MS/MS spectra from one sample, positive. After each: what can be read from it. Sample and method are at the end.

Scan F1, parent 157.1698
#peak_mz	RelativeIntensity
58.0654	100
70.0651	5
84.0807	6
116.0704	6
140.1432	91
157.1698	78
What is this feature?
[M+H]+ of C9H20N2; best candidate, uncertain: 4-Amino-2,2,6,6-tetramethylpyridine, CC1(C)CC(N)CC(C)(C)N1. RT 15.5 min. Collision energy 40.
Fragment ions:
  m/z 58.0654 C3H8N+ (C6H13N lost)
  m/z 70.0651 C4H8N+ (C5H13N lost)
  m/z 84.0807 C5H10N+ (C4H11N lost)
  m/z 140.1432 C9H18N+ (NH3 lost)
  m/z 157.1698 precursor
Candidates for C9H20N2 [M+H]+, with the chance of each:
  4-Amino-2,2,6,6-tetramethylpyridine, CC1(C)CC(N)CC(C)(C)N1: 52%
  other: 48%

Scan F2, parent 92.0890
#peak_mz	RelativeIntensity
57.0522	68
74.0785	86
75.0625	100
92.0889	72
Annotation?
Mass differences fit NH3 to 75.0625, H2O to 74.0785, H2O + NH3 to 57.0522. RT 16.5 min. Collision energy 40.

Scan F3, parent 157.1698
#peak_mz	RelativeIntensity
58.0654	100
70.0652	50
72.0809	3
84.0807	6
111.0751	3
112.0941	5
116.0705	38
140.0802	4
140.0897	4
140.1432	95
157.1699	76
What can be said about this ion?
[M+H]+ of C9H20N2; best candidate, uncertain: 4-Amino-2,2,6,6-tetramethylpyridine, CC1(C)CC(N)CC(C)(C)N1. RT 16.7 min. Collision energy 40.
Fragment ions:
  m/z 58.0654 C3H8N+ (C6H13N lost)
  m/z 70.0652 C4H8N+ (C5H13N lost)
  m/z 84.0807 C5H10N+ (C4H11N lost)
  m/z 140.1432 C9H18N+ (NH3 lost)
  m/z 157.1699 precursor
Candidates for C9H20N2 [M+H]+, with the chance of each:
  4-Amino-2,2,6,6-tetramethylpyridine, CC1(C)CC(N)CC(C)(C)N1: 51%
  other: 49%

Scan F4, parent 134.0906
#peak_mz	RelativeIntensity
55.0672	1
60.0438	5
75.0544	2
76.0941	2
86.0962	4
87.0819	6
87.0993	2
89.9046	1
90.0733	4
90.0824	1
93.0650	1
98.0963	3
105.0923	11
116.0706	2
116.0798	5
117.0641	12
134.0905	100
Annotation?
Mass differences fit NH3 to 117.0641, H2O to 116.0798. RT 17.2 min. Collision energy 40.

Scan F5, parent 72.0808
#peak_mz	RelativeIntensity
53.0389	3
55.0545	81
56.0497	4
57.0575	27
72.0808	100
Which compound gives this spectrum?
Likely formula C4H9N ([M+H]+, ion C4H10N+). RT 17.9 min. Collision energy 40.
Fragment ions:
  m/z 55.0545 C4H7+ (NH3 lost)
  m/z 56.0497 C3H6N+ (CH4 lost)
  m/z 72.0808 precursor
Candidates, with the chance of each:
  Pyrrolidine, C1CCNC1 as [M+H]+: 12%
  1-amino-2-methylpropan-2-ol, CC(C)(O)CN as [M+H-H2O]+: 5%
  other: 83%

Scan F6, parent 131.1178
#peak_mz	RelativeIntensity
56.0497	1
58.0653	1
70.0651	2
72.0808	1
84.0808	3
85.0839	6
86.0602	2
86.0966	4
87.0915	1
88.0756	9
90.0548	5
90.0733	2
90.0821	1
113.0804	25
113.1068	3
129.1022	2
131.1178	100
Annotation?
Ion formula C6H15N2O+; adduct and structure open. RT 18.6 min. Collision energy 40.

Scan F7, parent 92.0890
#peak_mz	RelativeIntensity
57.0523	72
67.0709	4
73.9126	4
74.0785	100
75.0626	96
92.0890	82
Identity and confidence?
Mass differences fit NH3 to 75.0626, H2O to 74.0785, H2O + NH3 to 57.0523. RT 19.1 min. Collision energy 40.

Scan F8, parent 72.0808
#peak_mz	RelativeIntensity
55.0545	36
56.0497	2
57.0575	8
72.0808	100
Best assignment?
Ion formula C4H10N+; adduct and structure open. RT 20.4 min. Collision energy 40.
Fragment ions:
  m/z 55.0545 C4H7+ (NH3 lost)
  m/z 56.0497 C3H6N+ (CH4 lost)
  m/z 72.0808 precursor

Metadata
Sample origin: Mus musculus
Mass spectrometer: Thermo Q Exactive Orbitrap
Study design: Mouse embryonic stem cell derived eye organoids were analysed by LC-MS/MS without isotopic labeling to document the natural abundance of isotopic carbons in metabolites. Three biologically independent samples were collected with no treatment.
Material: embryonic stem cell derived eye organoids
Genotype: wild type
Treatment: none (no isotopic labeling)
Strain: Rx-GFP knock-in EB5 embryonic stem cell line
Extract: 80% methanol
Study: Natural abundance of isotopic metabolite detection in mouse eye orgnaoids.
